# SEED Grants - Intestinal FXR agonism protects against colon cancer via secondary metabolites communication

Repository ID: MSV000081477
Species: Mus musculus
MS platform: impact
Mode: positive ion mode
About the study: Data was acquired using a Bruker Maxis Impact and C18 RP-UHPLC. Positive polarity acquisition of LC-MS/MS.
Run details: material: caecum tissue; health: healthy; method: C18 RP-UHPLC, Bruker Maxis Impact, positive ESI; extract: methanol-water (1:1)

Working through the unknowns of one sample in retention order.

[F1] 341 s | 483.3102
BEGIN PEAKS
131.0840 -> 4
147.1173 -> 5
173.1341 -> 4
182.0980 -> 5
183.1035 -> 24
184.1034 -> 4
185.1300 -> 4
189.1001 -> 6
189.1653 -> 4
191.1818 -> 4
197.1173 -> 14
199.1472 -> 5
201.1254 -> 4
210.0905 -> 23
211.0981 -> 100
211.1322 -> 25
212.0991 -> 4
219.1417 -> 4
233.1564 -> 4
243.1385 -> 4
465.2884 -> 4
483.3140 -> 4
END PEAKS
The ion is C30H43O5+. Another ion of the same compound would help confirm this.

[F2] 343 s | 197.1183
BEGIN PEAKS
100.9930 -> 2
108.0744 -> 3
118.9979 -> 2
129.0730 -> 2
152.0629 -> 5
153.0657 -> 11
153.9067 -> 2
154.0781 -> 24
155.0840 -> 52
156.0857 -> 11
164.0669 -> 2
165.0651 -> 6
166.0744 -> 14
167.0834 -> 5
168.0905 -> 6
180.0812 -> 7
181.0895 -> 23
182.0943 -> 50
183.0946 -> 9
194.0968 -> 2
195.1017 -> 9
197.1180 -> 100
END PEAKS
The ion is C11H17O3+. Possibly formed in the source.

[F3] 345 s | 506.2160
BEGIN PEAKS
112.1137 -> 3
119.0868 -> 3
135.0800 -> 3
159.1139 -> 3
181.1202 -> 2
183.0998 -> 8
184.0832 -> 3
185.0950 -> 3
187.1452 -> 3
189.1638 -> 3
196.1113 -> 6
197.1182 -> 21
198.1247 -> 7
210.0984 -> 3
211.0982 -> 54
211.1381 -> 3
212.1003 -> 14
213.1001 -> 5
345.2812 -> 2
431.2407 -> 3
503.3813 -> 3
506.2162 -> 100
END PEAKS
Ion C28H29N5NaO3+, likely [M+Na]+ of C28H29N5O3; structure open. Another ion of the same compound would help confirm this. (p = 0.74)

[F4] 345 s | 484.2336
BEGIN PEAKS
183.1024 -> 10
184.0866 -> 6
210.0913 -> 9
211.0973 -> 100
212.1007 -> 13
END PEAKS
Tentatively CN(C(=O)Oc1cccc(-c2ccc(N3CCOCC3)cc2)c1)C1(c2ccnc(C#N)n2)CCCC1 or a related isomer (C28H29N5O3, [M+H]+). (p = 0.51)

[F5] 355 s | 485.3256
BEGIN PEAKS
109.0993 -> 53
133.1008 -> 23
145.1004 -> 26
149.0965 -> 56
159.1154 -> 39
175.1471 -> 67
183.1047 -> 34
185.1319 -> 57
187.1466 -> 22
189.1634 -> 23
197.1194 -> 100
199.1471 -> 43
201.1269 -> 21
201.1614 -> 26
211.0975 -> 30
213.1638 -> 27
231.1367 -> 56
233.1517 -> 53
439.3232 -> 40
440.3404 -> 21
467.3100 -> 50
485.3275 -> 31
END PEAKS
The ion is C30H45O5+. This scan alone may not settle the call.

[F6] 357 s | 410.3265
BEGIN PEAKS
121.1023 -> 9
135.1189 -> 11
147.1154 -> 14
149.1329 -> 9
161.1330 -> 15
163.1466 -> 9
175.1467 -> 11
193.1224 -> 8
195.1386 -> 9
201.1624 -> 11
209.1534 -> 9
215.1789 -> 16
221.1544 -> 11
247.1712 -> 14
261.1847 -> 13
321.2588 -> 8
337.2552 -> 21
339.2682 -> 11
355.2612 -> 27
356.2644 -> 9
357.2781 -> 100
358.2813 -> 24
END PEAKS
Likely ChenoDeoxyCholic acid, CC(CCC(=O)O)C1CCC2C3C(O)CC4CC(O)CCC4(C)C3CCC12C or a close isomer (C24H40O4, [M+NH4]+). Class: Steroids and steroid derivatives. (p = 0.80).
Structure candidates for C24H40O4 [M+NH4]+, most likely first: Deoxycholic acid, CC(CCC(=O)O)C1CCC2C3CCC4CC(O)CCC4(C)C3CC(O)C12C 30%; ChenoDeoxyCholic acid, CC(CCC(=O)O)C1CCC2C3C(O)CC4CC(O)CCC4(C)C3CCC12C 9%; Hyodeoxycholic acid, CC(CCC(=O)O)C1CCC2C3CC(O)C4CC(O)CCC4(C)C3CCC12C 9%; CC(CCC(=O)O)C1CCC2C3CCC4CC(O)CCC4(C)C3C(O)CC12C 5%; other 47%

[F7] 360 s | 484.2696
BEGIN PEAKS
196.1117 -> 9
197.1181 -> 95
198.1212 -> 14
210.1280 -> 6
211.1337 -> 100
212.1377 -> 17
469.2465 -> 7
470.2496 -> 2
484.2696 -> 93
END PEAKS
Ion formula probably C21H43NO9P+. This scan alone may not settle the call. (p = 0.74)

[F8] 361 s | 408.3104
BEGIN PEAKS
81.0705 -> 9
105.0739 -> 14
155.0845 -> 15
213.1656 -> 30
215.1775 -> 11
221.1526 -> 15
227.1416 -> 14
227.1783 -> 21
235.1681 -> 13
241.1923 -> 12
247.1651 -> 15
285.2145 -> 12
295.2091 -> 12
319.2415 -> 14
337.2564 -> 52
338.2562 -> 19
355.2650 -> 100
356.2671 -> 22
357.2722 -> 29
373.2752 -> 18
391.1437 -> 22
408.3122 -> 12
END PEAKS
The ion is C24H42NO4+. Some main peaks are unassigned, so the spectrum may be mixed.

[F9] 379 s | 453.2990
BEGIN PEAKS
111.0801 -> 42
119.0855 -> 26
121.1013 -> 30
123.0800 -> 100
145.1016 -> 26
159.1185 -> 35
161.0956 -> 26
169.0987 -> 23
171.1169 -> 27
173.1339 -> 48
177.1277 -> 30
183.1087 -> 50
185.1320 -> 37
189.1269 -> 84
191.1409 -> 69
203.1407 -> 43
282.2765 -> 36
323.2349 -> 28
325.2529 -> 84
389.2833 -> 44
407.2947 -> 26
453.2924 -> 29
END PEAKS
Fragment formulas: 389.2833 C28H37O+, 325.2529 C23H33O+, 189.1269 C13H17O+, 185.1320 C14H17+, 123.0800 C8H11O+, 111.0801 C7H11O+. Ion C29H41O4+, likely [M+H]+ of C29H40O4; structure open. (p = 0.82)

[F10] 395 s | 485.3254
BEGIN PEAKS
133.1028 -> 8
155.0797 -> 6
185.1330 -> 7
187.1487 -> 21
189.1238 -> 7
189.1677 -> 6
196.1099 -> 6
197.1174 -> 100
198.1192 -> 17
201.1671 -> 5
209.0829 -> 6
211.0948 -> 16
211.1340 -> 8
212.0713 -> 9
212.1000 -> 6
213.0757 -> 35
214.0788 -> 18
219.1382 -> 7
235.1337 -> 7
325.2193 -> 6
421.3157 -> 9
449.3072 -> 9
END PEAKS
Ion formula probably C30H45O5+. (p = 0.56)

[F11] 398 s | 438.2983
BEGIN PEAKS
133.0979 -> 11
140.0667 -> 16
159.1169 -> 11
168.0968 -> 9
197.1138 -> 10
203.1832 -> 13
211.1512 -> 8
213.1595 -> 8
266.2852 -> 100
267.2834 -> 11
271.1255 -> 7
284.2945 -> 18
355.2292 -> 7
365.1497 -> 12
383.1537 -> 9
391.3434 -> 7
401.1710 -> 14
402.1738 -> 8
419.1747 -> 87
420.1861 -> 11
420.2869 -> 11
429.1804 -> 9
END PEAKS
Main product ions: 420.2869 C21H43NO5P+, 284.2945 C18H38NO+, 266.2852 C18H36N+. Ion formula probably C21H45NO6P+.

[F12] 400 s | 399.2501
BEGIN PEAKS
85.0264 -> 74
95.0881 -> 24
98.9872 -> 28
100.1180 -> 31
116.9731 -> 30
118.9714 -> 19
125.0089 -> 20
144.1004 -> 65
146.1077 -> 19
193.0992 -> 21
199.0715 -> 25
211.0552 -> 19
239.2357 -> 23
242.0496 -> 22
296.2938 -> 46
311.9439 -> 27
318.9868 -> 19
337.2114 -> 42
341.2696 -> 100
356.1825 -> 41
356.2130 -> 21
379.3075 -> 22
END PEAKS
The ion is C18H40O7P+. This scan alone may not settle the call. Some main peaks are unassigned, so the spectrum may be mixed.

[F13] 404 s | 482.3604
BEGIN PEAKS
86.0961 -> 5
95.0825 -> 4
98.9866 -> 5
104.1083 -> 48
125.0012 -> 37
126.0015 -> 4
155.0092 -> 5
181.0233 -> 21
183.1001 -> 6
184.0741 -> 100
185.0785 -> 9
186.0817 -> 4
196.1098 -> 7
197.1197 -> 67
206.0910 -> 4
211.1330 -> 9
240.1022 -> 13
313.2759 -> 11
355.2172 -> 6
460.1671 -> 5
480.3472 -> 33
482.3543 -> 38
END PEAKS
Probably LPC O-16:0, C24H52NO6P, as [M+H]+.

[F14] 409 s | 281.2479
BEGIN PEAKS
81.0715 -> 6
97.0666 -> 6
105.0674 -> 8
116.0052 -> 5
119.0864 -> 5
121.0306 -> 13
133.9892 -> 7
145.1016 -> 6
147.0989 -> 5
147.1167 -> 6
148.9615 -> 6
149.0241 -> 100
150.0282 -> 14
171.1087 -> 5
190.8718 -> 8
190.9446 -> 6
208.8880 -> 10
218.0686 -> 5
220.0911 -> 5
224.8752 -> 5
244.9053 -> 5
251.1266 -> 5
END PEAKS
Ion formula probably C18H33O2+. Some main peaks are unassigned, so the spectrum may be mixed.

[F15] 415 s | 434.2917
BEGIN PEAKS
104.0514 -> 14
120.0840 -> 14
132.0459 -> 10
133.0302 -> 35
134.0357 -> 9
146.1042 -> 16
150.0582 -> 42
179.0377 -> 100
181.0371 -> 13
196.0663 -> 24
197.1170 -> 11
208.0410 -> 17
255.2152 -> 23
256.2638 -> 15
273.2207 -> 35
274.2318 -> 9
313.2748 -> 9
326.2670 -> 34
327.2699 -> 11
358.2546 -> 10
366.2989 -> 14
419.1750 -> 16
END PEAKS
Ion formula probably C22H44NO5S+. (p = 0.58).
Structure candidates for C22H43NO5S [M+H]+, most likely first: CCCCCCCCCCCCCCCC(=O)NC(CSCC(O)CO)C(=O)O 34%; 4-ethylsulfonyl-2-(hexadecanoylamino)butanoic acid, CCCCCCCCCCCCCCCC(=O)NC(CCS(=O)(=O)CC)C(=O)O 5%; other 61%
